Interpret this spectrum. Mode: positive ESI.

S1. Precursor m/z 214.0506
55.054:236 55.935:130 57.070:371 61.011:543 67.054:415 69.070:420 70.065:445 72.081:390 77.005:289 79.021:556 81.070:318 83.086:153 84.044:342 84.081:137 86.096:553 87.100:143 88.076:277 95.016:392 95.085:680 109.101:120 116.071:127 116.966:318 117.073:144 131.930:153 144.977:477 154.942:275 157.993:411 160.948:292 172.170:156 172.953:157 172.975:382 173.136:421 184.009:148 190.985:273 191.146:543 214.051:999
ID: Likely N-acetyl-dl-methionine, CSCCC(NC(C)=O)C(=O)O (C7H13NO3S, [M+Na]+). Likely class: Carboxylic acids and derivatives. Another ion of the same compound would help confirm this. Estimated probability 0.78. Elutes at 1.3 min.
Peaks:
- m/z 55.054 C4H7+
- m/z 57.070 C4H9+
- m/z 61.011 C2H5S+
- m/z 67.054 C5H7+
- m/z 69.070 C5H9+
- m/z 70.065 C4H8N+
- m/z 72.081 C4H10N+
- m/z 77.005 C2H5OS+
- m/z 79.021 C2H7OS+
- m/z 81.070 C6H9+
- m/z 83.086 C6H11+
- m/z 84.044 C4H6NO+
- m/z 84.081 C5H10N+
- m/z 86.096 C5H12N+
- m/z 88.076 C4H10NO+
- m/z 95.016 C2H7O2S+
- m/z 95.085 C7H11+
- m/z 116.071 C5H10NO2+
- m/z 117.073 C6H13S+
- m/z 214.051 C7H13NNaO3S+ precursor

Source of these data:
Mass spectrometer: Q Exactive
Run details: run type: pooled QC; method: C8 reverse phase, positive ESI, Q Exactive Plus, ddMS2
Data set: Mice GIMap Stomach Positive
